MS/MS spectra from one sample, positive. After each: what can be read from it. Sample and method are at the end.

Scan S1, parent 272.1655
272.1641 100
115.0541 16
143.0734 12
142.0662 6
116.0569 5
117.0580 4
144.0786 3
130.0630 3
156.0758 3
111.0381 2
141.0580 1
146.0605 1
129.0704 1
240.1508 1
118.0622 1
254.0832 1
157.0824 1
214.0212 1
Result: Ion formula probably C17H22NO2+. Confidence 0.72. It comes off at 13.6 min.
Annotated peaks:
m/z 115.0541 C9H7+
m/z 129.0704 C10H9+
m/z 130.0630 C9H8N+
m/z 142.0662 C10H8N+
m/z 146.0605 C9H8NO+
m/z 272.1641 C17H22NO2+ precursor

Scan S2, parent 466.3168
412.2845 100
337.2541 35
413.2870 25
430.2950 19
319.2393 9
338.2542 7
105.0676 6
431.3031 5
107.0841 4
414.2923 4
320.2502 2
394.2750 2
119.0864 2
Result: Tentatively glycocholic acid, CC(CCC(=O)NCC(=O)O)C1CCC2C3C(O)CC4CC(O)CCC4(C)C3CC(O)C12C (C26H43NO6, [M+H]+). Class: Steroids and steroid derivatives. Confidence 0.58. It comes off at 14.3 min.
Structure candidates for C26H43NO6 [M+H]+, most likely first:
glycocholic acid, CC(CCC(=O)NCC(=O)O)C1CCC2C3C(O)CC4CC(O)CCC4(C)C3CC(O)C12C (0.58)
CC(CCC(=O)NCC(=O)O)C1CCC2C3(O)CCC4CC(O)CCC4(C)C3CC(O)C12C (0.12)
not listed (0.30)
Annotated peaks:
m/z 105.0676 C8H9+
m/z 319.2393 C24H31+
m/z 338.2542 C16H36NO6+
m/z 412.2845 C26H38NO3+ (loss of 3 H2O)
m/z 430.2950 C26H40NO4+ (loss of 2 H2O)

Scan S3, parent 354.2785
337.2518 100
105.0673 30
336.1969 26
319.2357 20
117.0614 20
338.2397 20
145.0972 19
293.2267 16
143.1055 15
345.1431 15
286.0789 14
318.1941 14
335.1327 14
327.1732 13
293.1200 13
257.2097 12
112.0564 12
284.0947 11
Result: Mass differences fit NH3 to 337.2518. It comes off at 14.5 min.

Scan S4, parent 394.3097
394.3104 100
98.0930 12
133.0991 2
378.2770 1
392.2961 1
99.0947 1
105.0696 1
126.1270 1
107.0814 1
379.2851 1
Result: Likely formula C27H39NO ([M+H]+, ion C27H40NO+). It comes off at 15.0 min.

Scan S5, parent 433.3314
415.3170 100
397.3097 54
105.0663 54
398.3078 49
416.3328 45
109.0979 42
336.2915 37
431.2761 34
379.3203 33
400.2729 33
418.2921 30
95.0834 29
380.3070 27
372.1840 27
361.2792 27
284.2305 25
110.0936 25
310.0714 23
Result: Ion formula probably C27H45O4+. Some main peaks are unassigned, so the spectrum may be mixed. It comes off at 15.4 min.

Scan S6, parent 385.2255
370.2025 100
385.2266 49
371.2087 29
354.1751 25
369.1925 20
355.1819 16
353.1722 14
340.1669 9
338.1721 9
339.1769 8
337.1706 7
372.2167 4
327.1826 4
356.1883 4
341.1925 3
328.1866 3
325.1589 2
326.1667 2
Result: Ranked ion formulas (unconfirmed): C26H29N2O+ (score 0.10, explains 87%). It comes off at 15.5 min.

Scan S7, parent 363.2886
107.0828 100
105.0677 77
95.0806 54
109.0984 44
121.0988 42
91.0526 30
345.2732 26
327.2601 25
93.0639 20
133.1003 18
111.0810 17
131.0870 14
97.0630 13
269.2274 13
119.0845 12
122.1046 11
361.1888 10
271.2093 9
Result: Mass differences fit H2O to 345.2732. It comes off at 15.6 min.

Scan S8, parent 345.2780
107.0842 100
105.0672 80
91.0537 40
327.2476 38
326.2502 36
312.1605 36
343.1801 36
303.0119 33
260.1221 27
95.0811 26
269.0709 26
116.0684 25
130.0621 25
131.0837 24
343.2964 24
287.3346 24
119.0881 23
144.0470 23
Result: Ion formula probably C23H37O2+. Some main peaks are unassigned, so the spectrum may be mixed. It comes off at 15.6 min.

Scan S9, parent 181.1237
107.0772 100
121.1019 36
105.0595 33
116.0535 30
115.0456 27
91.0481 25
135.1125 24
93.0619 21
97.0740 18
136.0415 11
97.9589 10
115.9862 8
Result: Mass differences fit C2H4O2 to 121.1019. Low-mass fragments fit 121.1019 C9H13+. It comes off at 15.8 min.

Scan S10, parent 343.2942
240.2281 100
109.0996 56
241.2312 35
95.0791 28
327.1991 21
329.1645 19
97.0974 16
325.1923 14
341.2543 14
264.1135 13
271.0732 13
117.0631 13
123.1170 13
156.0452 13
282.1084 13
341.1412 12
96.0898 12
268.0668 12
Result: Ion formula probably C19H39N2O3+. Some main peaks are unassigned, so the spectrum may be mixed. It comes off at 16.0 min.

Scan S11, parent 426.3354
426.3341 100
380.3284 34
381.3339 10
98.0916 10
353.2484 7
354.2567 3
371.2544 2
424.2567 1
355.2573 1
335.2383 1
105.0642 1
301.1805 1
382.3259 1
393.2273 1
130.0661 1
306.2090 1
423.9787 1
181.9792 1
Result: Ion formula probably C28H44NO2+. Confidence 0.89. It comes off at 16.1 min.
Annotated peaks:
m/z 353.2484 C24H33O2+ (loss of C4H11N)
m/z 380.3284 C27H42N+ (loss of CH2O2)
m/z 426.3341 C28H44NO2+ precursor

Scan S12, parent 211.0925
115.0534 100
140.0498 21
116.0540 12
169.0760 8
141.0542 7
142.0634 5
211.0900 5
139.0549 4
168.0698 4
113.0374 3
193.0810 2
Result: Ranked ion formulas (unconfirmed): C10H15N2OS+ (score 0.51, explains 59%). If right, neutral C10H14N2OS, [M+H]+. If C10H15N2OS+: peaks explained: 142.0634 C10H8N+, 115.0534 C9H7+. It comes off at 16.3 min.

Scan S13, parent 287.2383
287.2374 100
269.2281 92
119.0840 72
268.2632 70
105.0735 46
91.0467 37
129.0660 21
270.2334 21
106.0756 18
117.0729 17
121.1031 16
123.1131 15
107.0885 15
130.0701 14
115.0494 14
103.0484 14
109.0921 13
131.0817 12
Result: Ion formula probably C20H31O+. It comes off at 16.7 min.

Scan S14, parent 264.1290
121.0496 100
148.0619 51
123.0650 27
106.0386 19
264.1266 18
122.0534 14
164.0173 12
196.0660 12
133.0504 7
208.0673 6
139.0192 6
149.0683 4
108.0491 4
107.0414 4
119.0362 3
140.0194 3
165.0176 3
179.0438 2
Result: Mass differences fit C5H8 to 196.0660. It comes off at 17.1 min.

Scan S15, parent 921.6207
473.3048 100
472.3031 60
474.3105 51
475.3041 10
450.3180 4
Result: Ion formula probably C52H86N2NaO10+. Confidence 0.89. It comes off at 17.4 min.

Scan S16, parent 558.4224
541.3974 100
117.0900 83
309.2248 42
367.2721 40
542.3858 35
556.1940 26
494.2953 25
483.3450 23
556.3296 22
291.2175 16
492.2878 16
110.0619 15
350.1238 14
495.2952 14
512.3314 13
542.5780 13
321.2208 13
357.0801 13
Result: Mass differences fit NH3 to 541.3974. It comes off at 17.4 min.

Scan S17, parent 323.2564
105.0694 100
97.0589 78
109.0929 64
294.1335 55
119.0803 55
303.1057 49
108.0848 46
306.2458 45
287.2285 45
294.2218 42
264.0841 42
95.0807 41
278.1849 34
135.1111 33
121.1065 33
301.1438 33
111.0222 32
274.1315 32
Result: Ion formula probably C20H35O3+. This ion alone may not settle the call. Some main peaks are unassigned, so the spectrum may be mixed. It comes off at 17.6 min.

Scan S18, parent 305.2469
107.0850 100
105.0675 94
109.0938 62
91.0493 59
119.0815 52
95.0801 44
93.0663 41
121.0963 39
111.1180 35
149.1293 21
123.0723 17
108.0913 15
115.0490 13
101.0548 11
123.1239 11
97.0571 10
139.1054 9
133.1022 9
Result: The ion is C20H33O2+. Some main peaks are unassigned, so the spectrum may be mixed. It comes off at 17.7 min.

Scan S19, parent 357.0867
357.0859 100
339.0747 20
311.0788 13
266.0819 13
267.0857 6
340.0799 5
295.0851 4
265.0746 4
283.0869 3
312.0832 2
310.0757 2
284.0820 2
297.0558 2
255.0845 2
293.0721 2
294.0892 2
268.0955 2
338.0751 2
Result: Likely metal adduct ion. Confidence 0.59. It comes off at 17.9 min.

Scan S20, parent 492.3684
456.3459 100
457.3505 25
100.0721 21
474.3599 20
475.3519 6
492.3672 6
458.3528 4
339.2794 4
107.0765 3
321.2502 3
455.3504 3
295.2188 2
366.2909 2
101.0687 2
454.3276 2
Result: Likely formula C29H49NO5 ([M+H]+, ion C29H50NO5+). Class: Steroids and steroid derivatives. Confidence 0.85. It comes off at 18.1 min.
Structure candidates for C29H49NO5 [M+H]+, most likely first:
CC(CCC(=O)NCCCCC(=O)O)C1CCC2C3CC(O)C4CC(O)CCC4(C)C3CCC12C (in silico) (0.06)
Val-UDCA, CC(C)C(NC(=O)CCC(C)C1CCC2C3C(O)CC4CC(O)CCC4(C)C3CCC12C)C(=O)O (0.04)
not listed (0.90)
Annotated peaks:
m/z 456.3459 C29H46NO3+ (loss of 2 H2O)
m/z 474.3599 C29H48NO4+ (loss of H2O)
m/z 492.3672 C29H50NO5+ precursor

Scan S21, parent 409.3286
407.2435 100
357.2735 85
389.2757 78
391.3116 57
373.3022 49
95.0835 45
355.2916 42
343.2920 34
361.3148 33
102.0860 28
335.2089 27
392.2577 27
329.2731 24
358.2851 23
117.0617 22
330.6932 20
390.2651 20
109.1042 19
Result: Mass differences fit 2 H2O to 373.3022, 3 H2O to 355.2916. It comes off at 18.2 min.

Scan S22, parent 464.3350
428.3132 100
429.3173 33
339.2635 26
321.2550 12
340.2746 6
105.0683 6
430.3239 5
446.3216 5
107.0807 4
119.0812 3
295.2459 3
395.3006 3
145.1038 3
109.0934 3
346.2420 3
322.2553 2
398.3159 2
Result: [M+H]+ of C27H45NO5; probably CC(CCC(=O)NCCC(=O)O)C1CCC2C3CCC4CC(O)CCC4(C)C3CC(O)C12C or a near isomer. Class: Steroids and steroid derivatives. Confidence 0.73. It comes off at 18.3 min.
Annotated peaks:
m/z 105.0683 C8H9+
m/z 321.2550 C24H33+
m/z 339.2635 C24H35O+
m/z 428.3132 C27H42NO3+ (loss of 2 H2O)
m/z 446.3216 C27H44NO4+ (loss of H2O)

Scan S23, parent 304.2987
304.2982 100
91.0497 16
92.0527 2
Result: The ion is C21H38N+. This scan alone may not settle the call. It comes off at 18.7 min.

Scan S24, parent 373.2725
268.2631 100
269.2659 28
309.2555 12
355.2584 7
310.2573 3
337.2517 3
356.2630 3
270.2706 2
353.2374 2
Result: The ion is C24H37O3+. This ion alone may not settle the call. Some main peaks are unassigned, so the spectrum may be mixed. It comes off at 18.7 min.

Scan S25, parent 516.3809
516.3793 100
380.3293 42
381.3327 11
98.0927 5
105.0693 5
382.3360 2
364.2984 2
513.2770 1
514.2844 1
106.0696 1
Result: Ion formula probably C35H50NO2+. Class: Steroids and steroid derivatives. Confidence 0.86. It comes off at 19.4 min.
Structure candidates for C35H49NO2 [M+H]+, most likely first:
CC1CCC2C(C)C3C(CC4C5CC=C6CC(OC(=O)Cc7ccccc7)CCC6(C)C5CCC43C)N2C1 (in silico) (0.08)
CC1CCC2C(C)C3CCC4C(CC5C4CC=C4CC(OC(=O)Cc6ccccc6)CCC45C)C3CN2C1 (in silico) (0.06)
not listed (0.86)
Annotated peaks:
m/z 105.0693 C8H9+
m/z 380.3293 C27H42N+
m/z 516.3793 C35H50NO2+ precursor

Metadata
Organism: Bacteria (unidentified marine isolate)
Mass spectrometer: micrOTOF-Q II
Method: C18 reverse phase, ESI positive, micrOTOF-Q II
Extract: ethyl acetate
Material: bacterial culture extract
Insecticidal activity class: C
Medium: A1 liquid medium
Data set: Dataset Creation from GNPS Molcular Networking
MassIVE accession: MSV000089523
